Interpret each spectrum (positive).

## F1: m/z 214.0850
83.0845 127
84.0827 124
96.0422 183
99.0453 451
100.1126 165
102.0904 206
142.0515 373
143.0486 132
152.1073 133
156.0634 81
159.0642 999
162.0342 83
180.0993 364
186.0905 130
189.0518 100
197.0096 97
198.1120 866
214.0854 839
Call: Losses from the precursor: CO to 186.0905. Small ions: 100.1126 C6H14N+. Formula: undetermined. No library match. Elutes at 2.7 min.

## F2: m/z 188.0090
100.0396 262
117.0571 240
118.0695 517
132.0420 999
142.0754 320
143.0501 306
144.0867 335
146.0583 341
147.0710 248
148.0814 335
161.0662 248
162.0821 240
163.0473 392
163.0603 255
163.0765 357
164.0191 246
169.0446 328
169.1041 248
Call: Small ions: 100.0396 C4H6NO2+. Formula: undetermined. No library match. Elutes at 2.7 min.

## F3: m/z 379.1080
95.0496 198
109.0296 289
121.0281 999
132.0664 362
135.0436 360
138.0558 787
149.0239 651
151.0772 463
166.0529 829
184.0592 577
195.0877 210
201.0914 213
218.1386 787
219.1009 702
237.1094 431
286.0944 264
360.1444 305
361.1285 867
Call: Small ions: 138.0558 C7H8NO2+, 132.0664 C5H10NO3+, 95.0496 C6H7O+. Formula: undetermined. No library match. Elutes at 2.7 min.

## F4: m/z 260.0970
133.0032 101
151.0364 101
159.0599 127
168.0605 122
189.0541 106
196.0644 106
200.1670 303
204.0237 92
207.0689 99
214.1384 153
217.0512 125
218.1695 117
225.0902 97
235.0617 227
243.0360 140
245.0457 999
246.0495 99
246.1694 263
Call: Formula: undetermined. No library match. Elutes at 2.7 min.

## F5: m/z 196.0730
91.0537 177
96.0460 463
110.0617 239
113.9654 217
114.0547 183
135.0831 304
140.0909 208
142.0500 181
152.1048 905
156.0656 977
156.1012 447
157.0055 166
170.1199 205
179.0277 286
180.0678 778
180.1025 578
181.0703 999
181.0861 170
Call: Small ions: 142.0500 C6H8NO3+, 114.0547 C5H8NO2+, 91.0537 C7H7+. Formula: undetermined. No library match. Elutes at 2.7 min.

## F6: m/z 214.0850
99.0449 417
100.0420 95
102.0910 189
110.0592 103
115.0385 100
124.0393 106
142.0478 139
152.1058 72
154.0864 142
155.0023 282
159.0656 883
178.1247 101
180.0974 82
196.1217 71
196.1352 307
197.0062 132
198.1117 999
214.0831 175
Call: Small ions: 99.0449 C5H7O2+. Formula: undetermined. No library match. Elutes at 2.7 min.

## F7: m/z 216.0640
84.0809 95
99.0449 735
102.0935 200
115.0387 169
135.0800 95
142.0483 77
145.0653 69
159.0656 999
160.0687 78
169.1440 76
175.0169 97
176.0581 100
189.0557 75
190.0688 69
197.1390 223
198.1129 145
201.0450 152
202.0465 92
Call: Small ions: 115.0387 C5H7O3+, 99.0449 C5H7O2+. Formula: undetermined. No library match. Elutes at 2.8 min.

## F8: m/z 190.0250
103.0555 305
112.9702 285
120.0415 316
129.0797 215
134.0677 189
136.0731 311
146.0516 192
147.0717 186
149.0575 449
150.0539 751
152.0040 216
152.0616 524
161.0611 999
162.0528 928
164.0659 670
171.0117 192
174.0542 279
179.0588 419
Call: Formula: undetermined. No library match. Elutes at 2.8 min.

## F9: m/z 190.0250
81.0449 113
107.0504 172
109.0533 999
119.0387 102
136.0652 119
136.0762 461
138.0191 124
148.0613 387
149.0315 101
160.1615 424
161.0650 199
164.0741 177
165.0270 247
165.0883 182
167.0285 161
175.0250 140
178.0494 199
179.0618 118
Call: Formula: undetermined. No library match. Elutes at 2.8 min.

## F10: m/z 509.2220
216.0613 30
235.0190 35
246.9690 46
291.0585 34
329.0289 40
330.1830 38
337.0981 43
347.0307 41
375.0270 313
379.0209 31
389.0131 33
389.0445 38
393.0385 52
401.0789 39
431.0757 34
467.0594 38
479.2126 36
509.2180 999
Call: Losses from the precursor: CH2O to 479.2126. Formula: undetermined. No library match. Elutes at 2.8 min.

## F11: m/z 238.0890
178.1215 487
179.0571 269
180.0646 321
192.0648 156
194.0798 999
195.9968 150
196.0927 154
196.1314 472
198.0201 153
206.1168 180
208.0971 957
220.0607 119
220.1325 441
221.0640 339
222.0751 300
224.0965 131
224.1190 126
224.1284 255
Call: Formula: undetermined. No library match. Elutes at 2.9 min.

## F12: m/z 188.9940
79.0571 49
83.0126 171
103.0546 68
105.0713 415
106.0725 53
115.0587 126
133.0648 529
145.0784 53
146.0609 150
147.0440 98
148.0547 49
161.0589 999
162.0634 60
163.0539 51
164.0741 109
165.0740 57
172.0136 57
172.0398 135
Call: Small ions: 83.0126 C4H3O2+. Formula: undetermined. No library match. Elutes at 2.9 min.

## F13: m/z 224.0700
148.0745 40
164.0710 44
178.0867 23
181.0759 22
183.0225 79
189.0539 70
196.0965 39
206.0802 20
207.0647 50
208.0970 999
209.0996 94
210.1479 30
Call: Reads as inorganic or metal-containing ion. A better scan would help confirm this. Elutes at 2.9 min.

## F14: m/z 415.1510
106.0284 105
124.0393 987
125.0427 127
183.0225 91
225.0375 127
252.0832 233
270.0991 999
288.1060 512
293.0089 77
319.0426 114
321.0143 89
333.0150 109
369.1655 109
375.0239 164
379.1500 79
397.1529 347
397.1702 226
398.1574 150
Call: Best ion formula, uncertain: C21H23N2O7+. Elutes at 2.9 min.

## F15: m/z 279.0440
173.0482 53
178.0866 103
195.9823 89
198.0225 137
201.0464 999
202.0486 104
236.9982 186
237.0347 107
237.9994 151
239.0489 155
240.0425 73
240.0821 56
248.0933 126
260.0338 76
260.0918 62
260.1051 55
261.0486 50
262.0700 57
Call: Tentative formulas, best first: C12H11N2O4S+ 0.13. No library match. Elutes at 2.9 min.

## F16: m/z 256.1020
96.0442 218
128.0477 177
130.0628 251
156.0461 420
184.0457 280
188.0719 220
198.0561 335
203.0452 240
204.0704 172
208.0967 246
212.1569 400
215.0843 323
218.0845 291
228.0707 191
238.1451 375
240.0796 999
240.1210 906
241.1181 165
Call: Losses from the precursor: C2H4 to 228.0707. Formula: undetermined. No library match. Elutes at 2.9 min.

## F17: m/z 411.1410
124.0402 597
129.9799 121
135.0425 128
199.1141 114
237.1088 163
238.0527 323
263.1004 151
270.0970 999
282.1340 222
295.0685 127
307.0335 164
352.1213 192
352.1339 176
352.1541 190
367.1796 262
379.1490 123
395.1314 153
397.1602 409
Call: Small ions: 124.0402 C6H6NO2+. Formula: undetermined. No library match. Elutes at 2.9 min.

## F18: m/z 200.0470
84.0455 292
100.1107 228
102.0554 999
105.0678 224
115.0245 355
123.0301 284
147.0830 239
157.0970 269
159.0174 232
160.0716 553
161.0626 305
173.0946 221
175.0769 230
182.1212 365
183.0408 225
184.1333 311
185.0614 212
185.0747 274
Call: Formula: undetermined. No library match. Elutes at 2.9 min.

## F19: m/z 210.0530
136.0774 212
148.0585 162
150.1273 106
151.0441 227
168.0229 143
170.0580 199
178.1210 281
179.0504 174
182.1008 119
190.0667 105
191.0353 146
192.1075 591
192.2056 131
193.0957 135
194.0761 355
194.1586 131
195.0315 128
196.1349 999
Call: Formula: undetermined. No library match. Elutes at 2.9 min.

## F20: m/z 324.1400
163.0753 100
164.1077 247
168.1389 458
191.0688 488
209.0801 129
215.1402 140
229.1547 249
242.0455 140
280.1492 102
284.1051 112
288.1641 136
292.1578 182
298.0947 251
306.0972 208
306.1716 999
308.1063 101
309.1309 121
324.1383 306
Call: Losses from the precursor: HCl to 288.1641, CO2 to 280.1492. Small ions: 168.1389 C10H18NO+, 164.1077 C10H14NO+. Formula: undetermined. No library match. Elutes at 2.9 min.

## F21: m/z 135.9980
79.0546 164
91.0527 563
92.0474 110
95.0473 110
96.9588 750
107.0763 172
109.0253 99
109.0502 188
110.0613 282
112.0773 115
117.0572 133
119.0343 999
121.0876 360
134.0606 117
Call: Formula: undetermined. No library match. Elutes at 2.9 min.

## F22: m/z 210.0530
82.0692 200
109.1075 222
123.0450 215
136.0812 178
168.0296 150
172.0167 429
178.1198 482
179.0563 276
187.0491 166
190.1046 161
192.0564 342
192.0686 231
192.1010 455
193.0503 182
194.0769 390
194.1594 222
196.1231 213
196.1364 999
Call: Formula: undetermined. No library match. Elutes at 3.0 min.

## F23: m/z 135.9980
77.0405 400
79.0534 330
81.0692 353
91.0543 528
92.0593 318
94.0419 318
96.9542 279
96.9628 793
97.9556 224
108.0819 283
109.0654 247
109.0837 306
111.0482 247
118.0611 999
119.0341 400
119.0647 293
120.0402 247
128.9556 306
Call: Formula: undetermined. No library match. Elutes at 3.0 min.

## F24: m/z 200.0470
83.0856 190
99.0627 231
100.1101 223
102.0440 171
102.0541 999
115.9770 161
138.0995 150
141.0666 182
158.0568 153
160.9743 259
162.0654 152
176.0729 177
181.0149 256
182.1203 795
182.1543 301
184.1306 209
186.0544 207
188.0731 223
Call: Small ions: 83.0856 C6H11+. Formula: undetermined. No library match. Elutes at 3.0 min.

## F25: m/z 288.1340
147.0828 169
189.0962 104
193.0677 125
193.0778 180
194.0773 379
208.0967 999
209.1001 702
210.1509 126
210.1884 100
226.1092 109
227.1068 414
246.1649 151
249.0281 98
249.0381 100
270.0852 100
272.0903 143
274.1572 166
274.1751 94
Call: Formula: undetermined. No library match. Elutes at 3.0 min.

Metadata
Sample origin: Lecanicillium psalliotae
MS platform: Xevo TQ MS
Sample metadata: strain: H35; medium: brown rice
Study: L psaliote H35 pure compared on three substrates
Keywords: Hyperparasite fungi
